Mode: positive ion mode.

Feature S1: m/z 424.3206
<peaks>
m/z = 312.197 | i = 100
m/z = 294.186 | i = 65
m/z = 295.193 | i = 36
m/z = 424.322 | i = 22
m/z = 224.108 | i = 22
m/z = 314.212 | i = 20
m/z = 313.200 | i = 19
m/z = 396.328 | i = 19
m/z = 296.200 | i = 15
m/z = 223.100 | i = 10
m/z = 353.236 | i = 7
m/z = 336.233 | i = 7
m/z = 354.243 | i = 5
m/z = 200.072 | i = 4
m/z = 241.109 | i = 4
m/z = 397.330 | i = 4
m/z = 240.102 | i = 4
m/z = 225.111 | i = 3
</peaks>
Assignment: Ranked ion formulas (unconfirmed): C28H42NO2+ (score 0.80, explains 81%). Under C28H42NO2+: main product ions: 396.328 C27H42NO+, 354.243 C23H32NO2+, 336.233 C23H30NO+, 314.212 C20H28NO2+, 312.197 C20H26NO2+, 296.200 C20H26NO+, 294.186 C20H24NO+, 224.108 C15H14NO+. Losses from the precursor: CO to 396.328. Retention 36.1 min.

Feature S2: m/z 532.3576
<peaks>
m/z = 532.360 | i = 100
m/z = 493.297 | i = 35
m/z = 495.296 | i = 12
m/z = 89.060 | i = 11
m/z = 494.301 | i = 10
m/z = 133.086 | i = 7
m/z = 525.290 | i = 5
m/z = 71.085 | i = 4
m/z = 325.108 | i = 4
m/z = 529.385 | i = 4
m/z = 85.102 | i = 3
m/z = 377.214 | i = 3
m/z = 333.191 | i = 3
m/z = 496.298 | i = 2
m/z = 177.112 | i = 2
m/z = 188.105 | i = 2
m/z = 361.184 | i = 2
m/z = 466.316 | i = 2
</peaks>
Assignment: Fragments with one fitting formula: 133.086 C6H13O3+, 89.060 C4H9O2+, 85.102 C6H13+, 71.085 C5H11+. Possible markers: 133.086 (polyethylene glycol unit), 89.060 (polyethylene glycol unit). Retention 36.5 min.

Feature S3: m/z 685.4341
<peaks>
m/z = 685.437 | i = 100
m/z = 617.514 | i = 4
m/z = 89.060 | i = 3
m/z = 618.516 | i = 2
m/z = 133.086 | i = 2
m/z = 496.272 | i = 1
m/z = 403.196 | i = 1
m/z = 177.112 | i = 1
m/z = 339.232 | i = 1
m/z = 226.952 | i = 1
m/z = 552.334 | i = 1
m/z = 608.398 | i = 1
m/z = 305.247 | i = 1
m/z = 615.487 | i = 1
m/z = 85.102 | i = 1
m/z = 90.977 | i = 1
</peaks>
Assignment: Best ion formula, uncertain: C42H63NaO4P+. This ion alone may not settle the call. Retention 36.6 min.

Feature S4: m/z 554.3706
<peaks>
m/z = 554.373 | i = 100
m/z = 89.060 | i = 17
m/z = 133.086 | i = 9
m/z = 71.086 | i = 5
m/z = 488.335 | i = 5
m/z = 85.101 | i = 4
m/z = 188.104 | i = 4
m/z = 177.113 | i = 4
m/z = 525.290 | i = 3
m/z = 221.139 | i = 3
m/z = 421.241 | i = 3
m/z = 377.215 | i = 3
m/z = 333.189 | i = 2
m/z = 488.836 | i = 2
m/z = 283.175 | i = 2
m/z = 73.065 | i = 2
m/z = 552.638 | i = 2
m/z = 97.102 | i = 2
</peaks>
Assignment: Fragments with one fitting formula: 133.086 C6H13O3+, 97.102 C7H13+, 89.060 C4H9O2+, 85.101 C6H13+, 73.065 C4H9O+, 71.086 C5H11+. Possible markers: 133.086 (polyethylene glycol unit), 89.060 (polyethylene glycol unit). Retention 36.6 min.

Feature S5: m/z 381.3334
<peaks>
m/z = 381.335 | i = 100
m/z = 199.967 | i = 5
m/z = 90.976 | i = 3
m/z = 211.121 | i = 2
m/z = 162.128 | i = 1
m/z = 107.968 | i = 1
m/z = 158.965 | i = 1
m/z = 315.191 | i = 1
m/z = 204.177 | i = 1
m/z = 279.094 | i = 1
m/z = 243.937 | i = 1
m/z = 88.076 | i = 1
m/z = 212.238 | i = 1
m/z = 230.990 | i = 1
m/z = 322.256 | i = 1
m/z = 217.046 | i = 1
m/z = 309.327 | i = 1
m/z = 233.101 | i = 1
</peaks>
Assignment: Fragments with one fitting formula: 162.128 C11H16N+, 88.076 C4H10NO+. Retention 36.6 min.

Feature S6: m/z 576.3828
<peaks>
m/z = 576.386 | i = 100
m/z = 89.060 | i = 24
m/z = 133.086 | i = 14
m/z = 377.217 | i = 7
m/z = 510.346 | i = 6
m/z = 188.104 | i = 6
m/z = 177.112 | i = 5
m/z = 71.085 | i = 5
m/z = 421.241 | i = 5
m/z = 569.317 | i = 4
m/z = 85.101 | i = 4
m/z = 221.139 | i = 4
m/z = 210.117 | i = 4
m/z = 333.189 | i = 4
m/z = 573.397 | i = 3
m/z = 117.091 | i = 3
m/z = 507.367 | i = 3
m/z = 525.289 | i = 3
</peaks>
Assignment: Fragments with one fitting formula: 133.086 C6H13O3+, 117.091 C6H13O2+, 89.060 C4H9O2+, 85.101 C6H13+, 71.085 C5H11+. Possible markers: 133.086 (polyethylene glycol unit), 89.060 (polyethylene glycol unit). Retention 36.8 min.

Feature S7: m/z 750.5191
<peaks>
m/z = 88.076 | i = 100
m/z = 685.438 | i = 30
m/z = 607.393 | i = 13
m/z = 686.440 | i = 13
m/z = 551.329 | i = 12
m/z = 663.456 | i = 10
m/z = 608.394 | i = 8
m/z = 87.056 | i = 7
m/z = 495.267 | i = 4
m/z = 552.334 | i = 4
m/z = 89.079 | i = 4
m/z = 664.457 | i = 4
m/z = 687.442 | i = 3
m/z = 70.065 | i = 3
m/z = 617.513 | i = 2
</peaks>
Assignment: Fragments with one fitting formula: 88.076 C4H10NO+, 87.056 C3H7N2O+. Retention 36.8 min.

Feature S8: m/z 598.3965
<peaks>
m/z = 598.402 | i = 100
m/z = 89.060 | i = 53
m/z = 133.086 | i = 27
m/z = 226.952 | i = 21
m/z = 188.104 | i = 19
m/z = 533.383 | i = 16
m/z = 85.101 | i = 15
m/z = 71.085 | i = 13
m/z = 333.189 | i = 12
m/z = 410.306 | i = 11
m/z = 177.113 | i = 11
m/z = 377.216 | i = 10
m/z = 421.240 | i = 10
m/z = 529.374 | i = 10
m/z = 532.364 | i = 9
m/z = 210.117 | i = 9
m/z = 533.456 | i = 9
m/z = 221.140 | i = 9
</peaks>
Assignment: Fragments with one fitting formula: 133.086 C6H13O3+, 89.060 C4H9O2+, 85.101 C6H13+, 71.085 C5H11+. Possible markers: 133.086 (polyethylene glycol unit), 89.060 (polyethylene glycol unit). Retention 36.9 min.

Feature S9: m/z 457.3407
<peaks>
m/z = 233.092 | i = 100 | label = C8H19NaO4P+
m/z = 120.967 | i = 68
m/z = 345.217 | i = 29 | label = C16H35NaO4P+
m/z = 391.101 | i = 13
m/z = 234.095 | i = 10
m/z = 346.222 | i = 7
m/z = 318.228 | i = 5
m/z = 259.165 | i = 5
m/z = 455.311 | i = 4
m/z = 90.976 | i = 4
m/z = 455.344 | i = 3
m/z = 320.229 | i = 3
m/z = 207.097 | i = 3
m/z = 120.045 | i = 3
m/z = 106.951 | i = 3
m/z = 184.980 | i = 2
m/z = 277.185 | i = 2
m/z = 417.316 | i = 2
</peaks>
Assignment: [M+Na]+ of C24H51O4P, probably Tris(2-ethylhexyl)phosphate, CCCCC(CC)COP(=O)(OCC(CC)CCCC)OCC(CC)CCCC. Class: Organic phosphoric acids and derivatives. Retention 37.0 min.
Possible structures for C24H51O4P [M+Na]+ (probability): Tris(2-ethylhexyl)phosphate, CCCCC(CC)COP(=O)(OCC(CC)CCCC)OCC(CC)CCCC: 80%; trioctyl phosphate, CCCCCCCCOP(=O)(OCCCCCCCC)OCCCCCCCC: 5%; something else: 15%

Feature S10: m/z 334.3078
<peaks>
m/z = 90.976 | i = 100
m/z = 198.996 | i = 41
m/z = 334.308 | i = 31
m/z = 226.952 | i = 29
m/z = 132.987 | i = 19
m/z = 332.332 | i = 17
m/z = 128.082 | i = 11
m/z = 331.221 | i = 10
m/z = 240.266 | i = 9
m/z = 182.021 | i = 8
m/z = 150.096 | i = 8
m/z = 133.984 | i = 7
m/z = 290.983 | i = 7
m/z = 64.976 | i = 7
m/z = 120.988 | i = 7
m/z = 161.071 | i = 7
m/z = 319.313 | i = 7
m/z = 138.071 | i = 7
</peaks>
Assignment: Fragments with one fitting formula: 128.082 C5H10N3O+. Retention 37.2 min.

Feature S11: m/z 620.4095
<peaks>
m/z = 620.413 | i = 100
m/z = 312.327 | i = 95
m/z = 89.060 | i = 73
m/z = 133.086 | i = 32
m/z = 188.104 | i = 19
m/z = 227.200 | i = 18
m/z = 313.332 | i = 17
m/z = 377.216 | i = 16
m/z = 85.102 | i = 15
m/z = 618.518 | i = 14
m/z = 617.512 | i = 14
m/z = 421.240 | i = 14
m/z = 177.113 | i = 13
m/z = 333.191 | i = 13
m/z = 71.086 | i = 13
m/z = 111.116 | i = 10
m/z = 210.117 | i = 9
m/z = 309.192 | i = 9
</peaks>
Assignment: Fragments with one fitting formula: 133.086 C6H13O3+, 111.116 C8H15+, 89.060 C4H9O2+, 85.102 C6H13+, 71.086 C5H11+. Possible markers: 133.086 (polyethylene glycol unit), 89.060 (polyethylene glycol unit). Retention 37.2 min.

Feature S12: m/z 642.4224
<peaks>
m/z = 89.060 | i = 100 | label = C4H9O2+
m/z = 283.264 | i = 74 | label = C18H35O2+
m/z = 640.588 | i = 56
m/z = 226.952 | i = 38
m/z = 133.086 | i = 35 | label = C6H13O3+
m/z = 177.113 | i = 34 | label = C8H17O4+
m/z = 71.086 | i = 26 | label = C5H11+
m/z = 210.118 | i = 24
m/z = 87.044 | i = 22 | label = C4H7O2+
m/z = 284.268 | i = 20
m/z = 377.216 | i = 20
m/z = 421.243 | i = 19 | label = C20H37O9+
m/z = 642.426 | i = 18 | label = C31H64NO10S+ (precursor)
m/z = 101.071 | i = 18
m/z = 640.473 | i = 18
m/z = 309.192 | i = 18 | label = C14H29O7+
m/z = 85.101 | i = 17 | label = C6H13+
m/z = 224.832 | i = 17
</peaks>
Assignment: Best ion formula, uncertain: C31H64NO10S+. Retention 37.3 min.
Possible structures for C31H60O10S [M+NH4]+ (probability): CC(=O)SCCCCCCCCCCCOCCOCCOCCOCCOCCOCCOCC(=O)OC(C)(C)C: 32%; something else: 68%

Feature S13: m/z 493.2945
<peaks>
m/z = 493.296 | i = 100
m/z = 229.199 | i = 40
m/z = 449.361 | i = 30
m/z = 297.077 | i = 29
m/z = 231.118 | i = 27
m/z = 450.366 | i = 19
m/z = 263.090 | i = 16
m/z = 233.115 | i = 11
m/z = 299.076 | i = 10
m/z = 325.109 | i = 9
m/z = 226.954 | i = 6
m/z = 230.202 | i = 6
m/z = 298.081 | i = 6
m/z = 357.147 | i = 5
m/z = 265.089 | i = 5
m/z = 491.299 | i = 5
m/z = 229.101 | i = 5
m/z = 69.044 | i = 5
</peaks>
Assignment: Not annotated. Retention 37.5 min.

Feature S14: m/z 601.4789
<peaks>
m/z = 601.482 | i = 100 | label = C36H66NaO5+ (precursor)
m/z = 321.241 | i = 79 | label = C18H34NaO3+
m/z = 322.244 | i = 17
m/z = 467.318 | i = 11
m/z = 598.900 | i = 4
m/z = 449.361 | i = 4 | label = C26H50NaO4+
m/z = 598.398 | i = 4
m/z = 599.452 | i = 3
m/z = 468.320 | i = 3
m/z = 533.455 | i = 3
m/z = 469.350 | i = 2
m/z = 226.951 | i = 2
m/z = 101.070 | i = 2
m/z = 133.087 | i = 2
m/z = 323.247 | i = 2
m/z = 89.059 | i = 2
m/z = 303.230 | i = 2
</peaks>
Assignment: Ion C36H66NaO5+, likely [M+Na]+ of C36H66O5; structure open. Retention 37.5 min.
Possible structures for C36H66O5 [M+Na]+ (probability): CCCCCCC(O)CC=CCCCCCCCC(=O)OC(=O)CCCCCCCC=CCC(O)CCCCCC: 7%; 12-[(12R)-12-hydroxyoctadec-9-enoyl]oxyoctadec-2-enoic acid, CCCCCCC(O)CC=CCCCCCCCC(=O)OC(CCCCCC)CCCCCCCCC=CC(=O)O: 6%; something else: 87%

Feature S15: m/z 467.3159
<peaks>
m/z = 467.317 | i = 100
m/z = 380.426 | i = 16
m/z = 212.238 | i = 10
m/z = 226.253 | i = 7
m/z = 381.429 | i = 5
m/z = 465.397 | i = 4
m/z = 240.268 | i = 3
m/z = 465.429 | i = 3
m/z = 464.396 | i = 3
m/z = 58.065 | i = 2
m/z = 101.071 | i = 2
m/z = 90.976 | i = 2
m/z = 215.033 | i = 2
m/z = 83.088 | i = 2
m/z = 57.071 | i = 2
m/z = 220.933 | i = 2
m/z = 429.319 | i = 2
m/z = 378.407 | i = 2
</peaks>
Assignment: Best ion formula, uncertain: C30H43O4+. Possibly formed in the source. Retention 37.6 min.

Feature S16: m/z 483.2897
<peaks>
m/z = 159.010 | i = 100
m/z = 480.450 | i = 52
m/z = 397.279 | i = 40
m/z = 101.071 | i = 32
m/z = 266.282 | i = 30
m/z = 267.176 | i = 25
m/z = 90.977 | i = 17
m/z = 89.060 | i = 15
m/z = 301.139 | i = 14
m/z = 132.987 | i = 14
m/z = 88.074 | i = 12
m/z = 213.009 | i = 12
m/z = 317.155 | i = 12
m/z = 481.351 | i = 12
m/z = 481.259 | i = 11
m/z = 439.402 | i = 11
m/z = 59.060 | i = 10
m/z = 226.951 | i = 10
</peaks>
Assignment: Fragments with one fitting formula: 101.071 C4H9N2O+, 89.060 C4H9O2+, 59.060 C2H7N2+. Possible markers: 89.060 (polyethylene glycol unit). Retention 37.6 min.

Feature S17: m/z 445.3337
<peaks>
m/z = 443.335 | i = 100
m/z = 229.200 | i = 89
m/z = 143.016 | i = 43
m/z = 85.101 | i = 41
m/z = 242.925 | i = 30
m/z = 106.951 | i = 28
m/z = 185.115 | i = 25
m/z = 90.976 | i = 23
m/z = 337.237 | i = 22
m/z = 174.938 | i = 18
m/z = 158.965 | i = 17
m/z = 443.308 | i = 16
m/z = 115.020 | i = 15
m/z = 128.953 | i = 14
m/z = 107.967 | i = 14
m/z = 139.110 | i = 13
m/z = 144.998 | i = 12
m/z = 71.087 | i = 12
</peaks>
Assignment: Fragments with one fitting formula: 85.101 C6H13+. Retention 37.7 min.

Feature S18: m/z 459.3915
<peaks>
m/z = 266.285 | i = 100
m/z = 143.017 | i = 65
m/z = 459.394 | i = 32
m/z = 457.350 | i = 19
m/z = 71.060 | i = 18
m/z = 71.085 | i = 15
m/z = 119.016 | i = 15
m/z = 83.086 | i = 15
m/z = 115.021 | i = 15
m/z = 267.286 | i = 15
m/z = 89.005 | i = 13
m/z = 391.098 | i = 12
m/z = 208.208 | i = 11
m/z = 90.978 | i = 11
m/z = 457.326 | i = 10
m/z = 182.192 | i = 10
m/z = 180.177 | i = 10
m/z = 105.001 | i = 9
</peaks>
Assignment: Fragments with one fitting formula: 83.086 C6H11+, 71.085 C5H11+, 71.060 C3H7N2+. Retention 37.7 min.

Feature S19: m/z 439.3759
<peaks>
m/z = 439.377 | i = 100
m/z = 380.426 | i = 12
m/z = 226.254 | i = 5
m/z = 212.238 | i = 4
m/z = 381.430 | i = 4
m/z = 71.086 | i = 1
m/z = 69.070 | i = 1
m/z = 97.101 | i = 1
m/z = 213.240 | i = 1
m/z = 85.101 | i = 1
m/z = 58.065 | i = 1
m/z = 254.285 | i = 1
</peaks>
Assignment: Fragments with one fitting formula: 85.101 C6H13+, 71.086 C5H11+, 69.070 C5H9+. Retention 37.8 min.

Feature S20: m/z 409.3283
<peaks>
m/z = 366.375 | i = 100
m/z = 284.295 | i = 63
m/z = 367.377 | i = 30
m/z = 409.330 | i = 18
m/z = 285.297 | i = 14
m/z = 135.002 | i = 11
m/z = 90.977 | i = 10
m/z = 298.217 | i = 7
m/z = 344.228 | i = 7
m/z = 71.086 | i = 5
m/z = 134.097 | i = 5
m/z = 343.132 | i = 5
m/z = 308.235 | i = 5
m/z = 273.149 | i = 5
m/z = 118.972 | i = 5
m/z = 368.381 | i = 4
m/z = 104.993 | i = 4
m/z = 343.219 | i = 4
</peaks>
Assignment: Fragments with one fitting formula: 134.097 C9H12N+, 71.086 C5H11+. Retention 37.9 min.

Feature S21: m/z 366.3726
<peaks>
m/z = 284.295 | i = 100 | label = C18H38NO+ (loss of C6H10)
m/z = 366.374 | i = 29 | label = C24H48NO+ (precursor)
m/z = 285.299 | i = 21
m/z = 233.101 | i = 4
m/z = 286.303 | i = 3
</peaks>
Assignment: Tentatively N-cyclohexyloctadecanamide, CCCCCCCCCCCCCCCCCC(=O)NC1CCCCC1 or a related isomer (C24H47NO, [M+H]+). Retention 37.9 min.
Possible structures for C24H47NO [M+H]+ (probability): N-cyclohexyloctadecanamide, CCCCCCCCCCCCCCCCCC(=O)NC1CCCCC1: 66%; something else: 34%

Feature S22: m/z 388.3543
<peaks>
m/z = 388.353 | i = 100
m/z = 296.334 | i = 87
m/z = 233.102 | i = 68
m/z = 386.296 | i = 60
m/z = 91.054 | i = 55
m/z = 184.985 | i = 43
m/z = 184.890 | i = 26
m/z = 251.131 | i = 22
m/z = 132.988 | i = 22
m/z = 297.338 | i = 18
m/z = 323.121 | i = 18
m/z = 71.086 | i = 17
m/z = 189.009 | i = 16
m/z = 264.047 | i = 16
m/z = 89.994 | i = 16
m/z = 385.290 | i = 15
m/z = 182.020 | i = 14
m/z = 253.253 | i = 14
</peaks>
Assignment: The ion is C24H47NNaO+. This ion alone may not settle the call. Retention 38.0 min.

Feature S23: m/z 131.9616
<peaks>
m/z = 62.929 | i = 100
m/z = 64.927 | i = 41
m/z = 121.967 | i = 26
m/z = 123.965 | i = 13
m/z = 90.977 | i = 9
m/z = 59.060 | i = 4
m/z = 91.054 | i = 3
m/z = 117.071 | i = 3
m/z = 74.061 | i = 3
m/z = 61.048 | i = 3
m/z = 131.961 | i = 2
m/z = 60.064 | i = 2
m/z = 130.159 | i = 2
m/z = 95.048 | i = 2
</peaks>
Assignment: Reads as inorganic or metal-containing ion. Retention 38.1 min.

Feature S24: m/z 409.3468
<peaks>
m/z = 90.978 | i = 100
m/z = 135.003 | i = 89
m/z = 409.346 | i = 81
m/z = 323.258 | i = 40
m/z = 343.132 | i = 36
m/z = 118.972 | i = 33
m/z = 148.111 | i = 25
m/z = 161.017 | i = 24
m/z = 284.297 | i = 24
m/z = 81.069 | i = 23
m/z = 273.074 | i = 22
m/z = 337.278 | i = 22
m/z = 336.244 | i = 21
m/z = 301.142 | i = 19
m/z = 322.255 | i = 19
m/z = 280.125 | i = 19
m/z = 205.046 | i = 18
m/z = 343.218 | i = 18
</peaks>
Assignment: Unassigned. Retention 38.3 min.

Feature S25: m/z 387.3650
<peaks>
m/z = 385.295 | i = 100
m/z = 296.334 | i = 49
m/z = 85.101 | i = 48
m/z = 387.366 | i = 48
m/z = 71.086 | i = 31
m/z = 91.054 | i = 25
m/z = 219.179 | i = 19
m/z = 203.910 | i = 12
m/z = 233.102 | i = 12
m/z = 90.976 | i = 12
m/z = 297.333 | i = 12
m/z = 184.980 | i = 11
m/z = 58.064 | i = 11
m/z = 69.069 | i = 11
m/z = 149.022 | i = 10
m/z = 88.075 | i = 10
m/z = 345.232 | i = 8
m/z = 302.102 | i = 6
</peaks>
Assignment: Best ion formula, uncertain: C24H51OS+. A better scan would help confirm this. Some main peaks are unassigned, so the spectrum may be mixed. Retention 38.4 min.

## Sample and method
Species: Pseudomonas putida
Acquired on: maXis
Preparation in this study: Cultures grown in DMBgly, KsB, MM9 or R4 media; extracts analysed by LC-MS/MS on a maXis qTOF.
Strain: BW11M1
Medium: DMBgly
Project: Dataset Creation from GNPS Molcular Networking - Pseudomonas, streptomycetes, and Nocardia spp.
